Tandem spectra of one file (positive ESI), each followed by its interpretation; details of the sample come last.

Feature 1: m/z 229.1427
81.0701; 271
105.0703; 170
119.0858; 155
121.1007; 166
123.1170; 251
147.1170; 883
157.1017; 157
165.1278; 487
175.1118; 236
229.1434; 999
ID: Mass differences fit 3 H2O to 175.1118, CH2O2 + H2O to 165.1278. Low-mass fragments fit 165.1278 C11H17O+, 123.1170 C9H15+, 121.1007 C9H13+, 81.0701 C6H9+. No confident formula. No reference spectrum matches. Eluted at 211 s.

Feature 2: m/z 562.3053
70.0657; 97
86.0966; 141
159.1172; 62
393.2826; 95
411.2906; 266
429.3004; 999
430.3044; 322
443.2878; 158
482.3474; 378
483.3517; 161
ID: Composition C27H48NO9S+; not identified further. Eluted at 227 s.

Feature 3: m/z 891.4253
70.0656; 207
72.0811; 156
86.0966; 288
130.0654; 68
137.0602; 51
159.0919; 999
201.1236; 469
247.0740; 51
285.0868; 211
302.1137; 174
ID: Low-mass fragments fit 159.0919 C10H11N2+, 130.0654 C9H8N+, 86.0966 C5H12N+, 72.0811 C4H10N+, 70.0656 C4H8N+. Often a marker: 159.0919 (tryptophan immonium), 86.0966 (leucine or isoleucine immonium), 70.0656 (proline immonium); isomers are possible. No confident formula. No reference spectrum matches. Eluted at 222 s.

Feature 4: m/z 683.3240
70.0654; 434 C4H8N+
86.0966; 567 C5H12N+
120.0809; 999
160.0761; 518 C10H10NO+
206.0813; 388 C11H12NO3+
234.0767; 258
241.1332; 246
251.1027; 470 C12H15N2O4+
258.1603; 536 C15H20N3O+
398.1715; 530
ID: Ion formula probably C34H47N6O7S+. (p = 0.51). Eluted at 214 s.

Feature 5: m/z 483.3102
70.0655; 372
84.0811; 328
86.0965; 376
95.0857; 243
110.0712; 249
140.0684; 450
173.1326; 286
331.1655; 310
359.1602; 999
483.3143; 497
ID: Low-mass fragments fit 173.1326 C13H17+, 110.0712 C5H8N3+, 95.0857 C7H11+, 86.0965 C5H12N+, 84.0811 C5H10N+, 70.0655 C4H8N+. Often a marker: 110.0712 (histidine immonium), 86.0965 (leucine or isoleucine immonium), 84.0811 (lysine or pipecolate immonium); isomers are possible. No confident formula. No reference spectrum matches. Eluted at 217 s.

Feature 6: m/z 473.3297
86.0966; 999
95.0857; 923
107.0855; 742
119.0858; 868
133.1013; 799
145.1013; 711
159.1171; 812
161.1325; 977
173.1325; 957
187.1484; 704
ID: Low-mass fragments fit 173.1325 C13H17+, 161.1325 C12H17+, 159.1171 C12H15+, 145.1013 C11H13+, 133.1013 C10H13+, 119.0858 C9H11+, 107.0855 C8H11+, 95.0857 C7H11+, 86.0966 C5H12N+. Often a marker: 86.0966 (leucine or isoleucine immonium); isomers are possible. Formula candidates: C29H46ClN2O+ (100% of fragment height). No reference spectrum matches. Eluted at 208 s.

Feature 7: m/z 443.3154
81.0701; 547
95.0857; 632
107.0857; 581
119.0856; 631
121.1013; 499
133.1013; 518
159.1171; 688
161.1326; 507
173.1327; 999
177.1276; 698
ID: Low-mass fragments fit 173.1327 C13H17+, 161.1326 C12H17+, 159.1171 C12H15+, 133.1013 C10H13+, 121.1013 C9H13+, 119.0856 C9H11+, 107.0857 C8H11+, 95.0857 C7H11+, 81.0701 C6H9+. No confident formula. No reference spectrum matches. Eluted at 216 s.

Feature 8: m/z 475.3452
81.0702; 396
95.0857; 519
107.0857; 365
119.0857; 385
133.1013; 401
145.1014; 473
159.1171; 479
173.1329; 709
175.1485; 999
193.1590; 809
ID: Low-mass fragments fit 173.1329 C13H17+, 159.1171 C12H15+, 145.1014 C11H13+, 133.1013 C10H13+, 119.0857 C9H11+, 107.0857 C8H11+, 95.0857 C7H11+, 81.0702 C6H9+. Formula candidates: C26H51O5S+ (100% of fragment height). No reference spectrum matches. Eluted at 235 s.

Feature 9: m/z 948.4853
70.0655; 549 C4H8N+
86.0966; 300 C5H12N+
141.1024; 339 C7H13N2O+
169.0975; 999 C8H13N2O2+
173.1287; 559 C8H17N2O2+
201.1237; 269 C9H17N2O3+
205.0976; 214 C11H13N2O2+
282.1814; 238 C14H24N3O3+
316.1495; 282
486.2717; 211
ID: Ion formula probably C47H66N9O12+. (p = 0.87). Eluted at 215 s.

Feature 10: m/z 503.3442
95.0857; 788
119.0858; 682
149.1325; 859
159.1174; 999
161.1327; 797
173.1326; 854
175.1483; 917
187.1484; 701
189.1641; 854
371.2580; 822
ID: Low-mass fragments fit 173.1326 C13H17+, 161.1327 C12H17+, 159.1174 C12H15+, 149.1325 C11H17+, 119.0858 C9H11+, 95.0857 C7H11+. No confident formula. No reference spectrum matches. Eluted at 224 s.

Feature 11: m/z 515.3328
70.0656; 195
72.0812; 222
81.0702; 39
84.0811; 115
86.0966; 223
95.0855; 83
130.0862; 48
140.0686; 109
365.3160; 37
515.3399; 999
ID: Low-mass fragments fit 95.0855 C7H11+, 86.0966 C5H12N+, 84.0811 C5H10N+, 81.0702 C6H9+, 72.0812 C4H10N+, 70.0656 C4H8N+. Often a marker: 86.0966 (leucine or isoleucine immonium), 84.0811 (lysine or pipecolate immonium), 70.0656 (proline immonium); isomers are possible. No confident formula. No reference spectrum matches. Eluted at 219 s.

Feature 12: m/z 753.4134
70.0655; 999 C4H8N+
72.0812; 267 C4H10N+
84.0809; 241 C5H10N+
86.0966; 910 C5H12N+
120.0809; 379
136.0758; 248 C8H10NO+
140.0680; 132 C5H11NNaO2+
159.0915; 109 C10H11N2+
229.1543; 129 C11H21N2O3+
263.1402; 380
ID: Ion formula probably C37H58N6NaO9+. This ion alone may not settle the call. (p = 0.69). Eluted at 208 s.

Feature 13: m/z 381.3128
72.0812; 999 C4H10N+
81.0701; 86 C6H9+
89.1075; 668 C4H13N2+
95.0857; 90 C7H11+
98.0602; 79 C5H8NO+
229.1951; 93
346.2749; 145 C22H36NO2+
363.3013; 379 C22H39N2O2+
364.3065; 97
381.3120; 191 precursor
ID: Ion C22H41N2O3+, likely [M+H]+ of C22H40N2O3; structure open. (p = 0.82). Eluted at 213 s.
Possible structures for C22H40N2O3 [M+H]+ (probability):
CCCCCC(O)C=CC1CCC(=O)C1CCCCC(=O)NCCCCN (in silico) 0.11
not listed 0.89

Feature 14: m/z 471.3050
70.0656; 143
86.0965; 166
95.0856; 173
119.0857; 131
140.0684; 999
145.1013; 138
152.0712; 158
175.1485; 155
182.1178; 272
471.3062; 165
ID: Low-mass fragments fit 152.0712 C8H10NO2+, 145.1013 C11H13+, 119.0857 C9H11+, 95.0856 C7H11+, 86.0965 C5H12N+, 70.0656 C4H8N+. Often a marker: 86.0965 (leucine or isoleucine immonium); isomers are possible. No confident formula. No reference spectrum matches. Eluted at 230 s.

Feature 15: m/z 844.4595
70.0655; 999 C4H8N+
72.0812; 513 C4H10N+
84.0810; 144 C5H10N+
86.0967; 838 C5H12N+
120.0810; 336
136.0758; 145 C8H10NO+
229.1545; 149 C11H21N2O3+
368.2314; 172
602.3306; 340
844.4558; 301 precursor
ID: Ion C43H63N7NaO9+, likely [M+Na]+ of C43H63N7O9; structure open. This ion alone may not settle the call. (p = 0.86). Eluted at 206 s.

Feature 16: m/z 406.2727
70.0655; 103 C4H8N+
86.0966; 999 C5H12N+
95.0855; 106 C7H11+
120.0810; 905
146.1178; 296 C7H16NO2+
233.1652; 553 C14H21N2O+
234.1686; 93
261.1595; 167 C15H21N2O2+
353.2487; 167
371.2587; 98
ID: Ion C22H36N3O4+, likely [M+H]+ of C22H35N3O4; structure open. (p = 0.80). Eluted at 207 s.

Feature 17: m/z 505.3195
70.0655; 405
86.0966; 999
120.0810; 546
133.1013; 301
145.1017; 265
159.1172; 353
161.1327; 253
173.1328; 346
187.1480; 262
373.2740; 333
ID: Low-mass fragments fit 173.1328 C13H17+, 161.1327 C12H17+, 159.1172 C12H15+, 145.1017 C11H13+, 133.1013 C10H13+, 86.0966 C5H12N+, 70.0655 C4H8N+. Often a marker: 86.0966 (leucine or isoleucine immonium), 70.0655 (proline immonium); isomers are possible. Formula candidates: C28H46N2O4P+ (100% of fragment height). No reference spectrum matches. Eluted at 207 s.

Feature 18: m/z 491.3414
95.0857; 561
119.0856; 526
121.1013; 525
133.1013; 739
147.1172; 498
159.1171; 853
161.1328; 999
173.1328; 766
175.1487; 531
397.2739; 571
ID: Low-mass fragments fit 173.1328 C13H17+, 161.1328 C12H17+, 159.1171 C12H15+, 147.1172 C11H15+, 133.1013 C10H13+, 121.1013 C9H13+, 119.0856 C9H11+, 95.0857 C7H11+. No confident formula. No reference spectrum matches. Eluted at 222 s.

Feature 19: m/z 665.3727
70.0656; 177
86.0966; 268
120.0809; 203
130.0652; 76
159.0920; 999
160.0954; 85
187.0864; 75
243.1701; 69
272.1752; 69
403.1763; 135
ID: Low-mass fragments fit 159.0920 C10H11N2+, 130.0652 C9H8N+, 86.0966 C5H12N+, 70.0656 C4H8N+. Often a marker: 159.0920 (tryptophan immonium), 86.0966 (leucine or isoleucine immonium), 70.0656 (proline immonium); isomers are possible. No confident formula. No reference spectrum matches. Eluted at 214 s.

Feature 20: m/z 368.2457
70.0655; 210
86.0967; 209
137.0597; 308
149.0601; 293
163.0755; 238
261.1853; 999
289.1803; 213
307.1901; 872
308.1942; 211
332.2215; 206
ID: Low-mass fragments fit 86.0967 C5H12N+, 70.0655 C4H8N+. Often a marker: 86.0967 (leucine or isoleucine immonium), 70.0655 (proline immonium); isomers are possible. No confident formula. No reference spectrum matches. Eluted at 210 s.

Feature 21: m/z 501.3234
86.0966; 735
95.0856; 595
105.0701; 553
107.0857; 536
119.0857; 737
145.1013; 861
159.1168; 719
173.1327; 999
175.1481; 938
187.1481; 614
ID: Low-mass fragments fit 173.1327 C13H17+, 159.1168 C12H15+, 145.1013 C11H13+, 119.0857 C9H11+, 107.0857 C8H11+, 105.0701 C8H9+, 95.0856 C7H11+, 86.0966 C5H12N+. Often a marker: 86.0966 (leucine or isoleucine immonium); isomers are possible. No confident formula. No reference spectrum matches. Eluted at 210 s.

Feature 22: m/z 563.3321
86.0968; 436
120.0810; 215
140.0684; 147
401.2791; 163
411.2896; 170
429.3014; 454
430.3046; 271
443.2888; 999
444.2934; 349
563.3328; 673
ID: Mass differences fit C6H10O5 to 401.2791. Low-mass fragments fit 86.0968 C5H12N+. Often a marker: 86.0968 (leucine or isoleucine immonium); isomers are possible. No confident formula. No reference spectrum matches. Eluted at 229 s.

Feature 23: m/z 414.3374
70.0656; 37 C4H8N+
72.0811; 19 C4H10N+
81.0701; 23 C6H9+
86.0966; 46 C5H12N+
93.0700; 20 C7H9+
95.0857; 31 C7H11+
107.0856; 21 C8H11+
119.0858; 18 C9H11+
395.2940; 18
414.3373; 999 precursor
ID: Ion formula probably C27H44NO2+. (p = 0.89). Eluted at 217 s.
Possible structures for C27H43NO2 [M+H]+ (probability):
Solasodine, CC1CCC2(NC1)OC1CC3C4CC=C5CC(O)CCC5(C)C4CCC3(C)C1C2C 0.11
Petiline, CC1CCC(C(C)C2CCC3C4CC(=O)C5CC(O)CCC5(C)C4CCC23C)=NC1 0.09
CC1=C(CCC(C)CN)OC2CC3C4CC=C5CC(O)CCC5(C)C4CCC3(C)C12 0.06
not listed 0.74

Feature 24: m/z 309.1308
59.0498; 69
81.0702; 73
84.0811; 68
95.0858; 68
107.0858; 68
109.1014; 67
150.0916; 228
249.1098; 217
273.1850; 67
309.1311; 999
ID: Mass differences fit C2H4O2 to 249.1098. Low-mass fragments fit 150.0916 C9H12NO+, 109.1014 C8H13+, 107.0858 C8H11+, 95.0858 C7H11+, 84.0811 C5H10N+, 81.0702 C6H9+, 59.0498 C3H7O+. Often a marker: 84.0811 (lysine or pipecolate immonium); isomers are possible. No confident formula. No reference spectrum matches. Eluted at 211 s.

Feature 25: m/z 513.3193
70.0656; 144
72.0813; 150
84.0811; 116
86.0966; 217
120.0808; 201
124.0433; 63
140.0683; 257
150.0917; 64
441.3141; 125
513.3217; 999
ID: Low-mass fragments fit 150.0917 C9H12NO+, 86.0966 C5H12N+, 84.0811 C5H10N+, 72.0813 C4H10N+, 70.0656 C4H8N+. Often a marker: 86.0966 (leucine or isoleucine immonium), 84.0811 (lysine or pipecolate immonium), 70.0656 (proline immonium); isomers are possible. No confident formula. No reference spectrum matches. Eluted at 221 s.

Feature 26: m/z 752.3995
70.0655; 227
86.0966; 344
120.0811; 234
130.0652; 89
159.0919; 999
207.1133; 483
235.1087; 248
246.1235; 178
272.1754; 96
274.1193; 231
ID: Low-mass fragments fit 159.0919 C10H11N2+, 130.0652 C9H8N+, 86.0966 C5H12N+, 70.0655 C4H8N+. Often a marker: 159.0919 (tryptophan immonium), 86.0966 (leucine or isoleucine immonium), 70.0655 (proline immonium); isomers are possible. No confident formula. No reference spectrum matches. Eluted at 213 s.

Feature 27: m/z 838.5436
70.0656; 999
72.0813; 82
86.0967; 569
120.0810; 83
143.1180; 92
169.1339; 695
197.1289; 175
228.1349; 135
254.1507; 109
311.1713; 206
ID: Low-mass fragments fit 169.1339 C9H17N2O+, 86.0967 C5H12N+, 72.0813 C4H10N+, 70.0656 C4H8N+. Often a marker: 86.0967 (leucine or isoleucine immonium), 70.0656 (proline immonium); isomers are possible. No confident formula. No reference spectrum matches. Eluted at 204 s.

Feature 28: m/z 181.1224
56.9654; 87
95.0856; 48 C7H11+
97.9914; 49
107.0857; 80 C8H11+
121.1014; 59 C9H13+
135.1170; 187 C10H15+
139.0757; 33 C8H11O2+
145.1014; 44 C11H13+
163.1119; 150 C11H15O+
181.1225; 999 precursor
ID: Likely Dihydroactinidiolide, CC1(C)CCCC2(C)OC(=O)C=C12 (C11H16O2, [M+H]+). Likely class: Benzofurans. (p = 0.81). Eluted at 233 s.
Possible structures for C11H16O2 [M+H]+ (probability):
Dihydroactinidiolide, CC1(C)CCCC2(C)OC(=O)C=C12 0.81
not listed 0.19

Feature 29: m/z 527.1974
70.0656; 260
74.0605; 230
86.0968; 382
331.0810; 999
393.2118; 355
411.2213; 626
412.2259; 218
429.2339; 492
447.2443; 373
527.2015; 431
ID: Low-mass fragments fit 86.0968 C5H12N+, 74.0605 C3H8NO+, 70.0656 C4H8N+. Often a marker: 86.0968 (leucine or isoleucine immonium), 70.0656 (proline immonium); isomers are possible. No confident formula. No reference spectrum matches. Eluted at 226 s.

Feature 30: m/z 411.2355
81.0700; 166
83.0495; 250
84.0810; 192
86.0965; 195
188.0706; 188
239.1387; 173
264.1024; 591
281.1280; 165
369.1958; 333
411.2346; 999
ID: Low-mass fragments fit 86.0965 C5H12N+, 84.0810 C5H10N+, 83.0495 C5H7O+, 81.0700 C6H9+. Often a marker: 86.0965 (leucine or isoleucine immonium), 84.0810 (lysine or pipecolate immonium); isomers are possible. No confident formula. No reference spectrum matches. Eluted at 229 s.

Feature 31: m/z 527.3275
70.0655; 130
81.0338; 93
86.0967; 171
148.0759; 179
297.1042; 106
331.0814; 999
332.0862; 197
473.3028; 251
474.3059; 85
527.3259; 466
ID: Low-mass fragments fit 86.0967 C5H12N+, 81.0338 C5H5O+, 70.0655 C4H8N+. Often a marker: 86.0967 (leucine or isoleucine immonium); isomers are possible. No confident formula. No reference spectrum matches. Eluted at 231 s.

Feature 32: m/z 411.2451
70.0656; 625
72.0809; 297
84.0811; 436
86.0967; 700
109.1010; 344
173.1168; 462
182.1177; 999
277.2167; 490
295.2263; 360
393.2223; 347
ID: Low-mass fragments fit 109.1010 C8H13+, 86.0967 C5H12N+, 84.0811 C5H10N+, 72.0809 C4H10N+, 70.0656 C4H8N+. Often a marker: 86.0967 (leucine or isoleucine immonium), 84.0811 (lysine or pipecolate immonium), 70.0656 (proline immonium); isomers are possible. No confident formula. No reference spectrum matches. Eluted at 212 s.

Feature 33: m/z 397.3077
58.0657; 237 C3H8N+
70.0655; 999 C4H8N+
72.0811; 188 C4H10N+
81.0702; 174 C6H9+
95.0857; 157 C7H11+
135.1169; 130 C10H15+
284.0891; 549
361.2858; 563 C22H37N2O2+
379.2463; 220
379.2972; 300 C22H39N2O3+
ID: Ion formula probably C22H41N2O4+. A better scan would help confirm this. (p = 0.75). Eluted at 220 s.

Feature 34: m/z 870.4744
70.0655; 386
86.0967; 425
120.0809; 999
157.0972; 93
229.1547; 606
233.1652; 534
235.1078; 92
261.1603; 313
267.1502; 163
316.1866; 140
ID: Low-mass fragments fit 86.0967 C5H12N+, 70.0655 C4H8N+. Often a marker: 86.0967 (leucine or isoleucine immonium), 70.0655 (proline immonium); isomers are possible. No confident formula. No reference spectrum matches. Eluted at 227 s.

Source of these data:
Organism: Mus musculus
Instrument: Q Exactive
Study design: Male C57BL/6N mice were exposed to five days of sleep disruption followed by recovery sleep, and fecal metabolomes were compared with control mice at baseline and at days 2 and 4 of recovery. The study asks whether sleep disruption changes the fecal metabolome and microbiome.
Strain: C57BL/6N
Material: feces
Method: C18 UHPLC, Q Exactive, positive mode
Project: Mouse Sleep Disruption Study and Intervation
